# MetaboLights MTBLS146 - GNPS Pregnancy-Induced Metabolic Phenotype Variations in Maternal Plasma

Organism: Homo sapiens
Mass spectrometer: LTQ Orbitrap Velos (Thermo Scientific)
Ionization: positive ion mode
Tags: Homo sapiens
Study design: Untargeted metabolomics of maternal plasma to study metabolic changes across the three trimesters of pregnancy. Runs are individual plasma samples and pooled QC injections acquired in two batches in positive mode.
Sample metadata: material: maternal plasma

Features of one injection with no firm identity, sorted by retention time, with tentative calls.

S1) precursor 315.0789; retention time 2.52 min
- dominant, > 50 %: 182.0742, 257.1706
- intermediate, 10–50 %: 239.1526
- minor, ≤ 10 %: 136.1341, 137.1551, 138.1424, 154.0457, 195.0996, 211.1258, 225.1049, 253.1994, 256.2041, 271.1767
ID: Tentative composition C10H16N2NaO8+. This scan alone may not settle the call. Much of the strong signal is not assigned to this ion.

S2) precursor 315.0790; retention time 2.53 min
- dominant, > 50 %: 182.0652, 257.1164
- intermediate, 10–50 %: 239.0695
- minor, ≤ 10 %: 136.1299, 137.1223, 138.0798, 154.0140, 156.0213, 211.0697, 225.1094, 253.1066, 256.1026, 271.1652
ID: Tentative composition C10H16N2NaO8+. This scan alone may not settle the call. Much of the strong signal is not assigned to this ion.

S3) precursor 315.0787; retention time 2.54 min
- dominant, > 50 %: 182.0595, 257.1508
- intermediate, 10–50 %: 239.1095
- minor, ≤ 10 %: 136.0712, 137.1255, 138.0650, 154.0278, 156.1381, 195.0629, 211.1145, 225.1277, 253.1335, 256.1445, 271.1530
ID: Tentative composition C10H16N2NaO8+. This scan alone may not settle the call. Much of the strong signal is not assigned to this ion.

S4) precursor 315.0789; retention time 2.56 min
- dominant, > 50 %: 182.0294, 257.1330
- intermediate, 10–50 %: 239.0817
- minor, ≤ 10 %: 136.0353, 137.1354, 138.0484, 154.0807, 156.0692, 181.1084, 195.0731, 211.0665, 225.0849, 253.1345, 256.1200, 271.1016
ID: Tentative composition C10H16N2NaO8+. This scan alone may not settle the call. Much of the strong signal is not assigned to this ion.

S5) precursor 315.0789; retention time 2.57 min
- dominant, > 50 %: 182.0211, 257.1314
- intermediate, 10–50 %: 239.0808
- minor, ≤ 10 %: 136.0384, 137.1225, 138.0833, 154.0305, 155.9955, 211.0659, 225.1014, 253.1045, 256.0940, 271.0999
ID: Tentative composition C10H16N2NaO8+. This scan alone may not settle the call. Much of the strong signal is not assigned to this ion.

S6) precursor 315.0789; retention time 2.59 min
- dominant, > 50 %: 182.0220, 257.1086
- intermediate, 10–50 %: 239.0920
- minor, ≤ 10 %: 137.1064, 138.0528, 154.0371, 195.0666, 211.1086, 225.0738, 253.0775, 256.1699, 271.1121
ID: Tentative composition C10H16N2NaO8+. This scan alone may not settle the call. Much of the strong signal is not assigned to this ion.

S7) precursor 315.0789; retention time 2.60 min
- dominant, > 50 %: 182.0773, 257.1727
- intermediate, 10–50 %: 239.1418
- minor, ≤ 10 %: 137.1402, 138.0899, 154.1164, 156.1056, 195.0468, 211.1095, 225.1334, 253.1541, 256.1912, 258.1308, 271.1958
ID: Tentative composition C10H16N2NaO8+. This scan alone may not settle the call. Much of the strong signal is not assigned to this ion.

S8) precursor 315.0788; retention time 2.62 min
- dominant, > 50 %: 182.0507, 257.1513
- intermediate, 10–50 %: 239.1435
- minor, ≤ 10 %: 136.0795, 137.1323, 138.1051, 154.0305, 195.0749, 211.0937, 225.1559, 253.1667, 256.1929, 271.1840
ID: Tentative composition C10H16N2NaO8+. This scan alone may not settle the call. Much of the strong signal is not assigned to this ion.
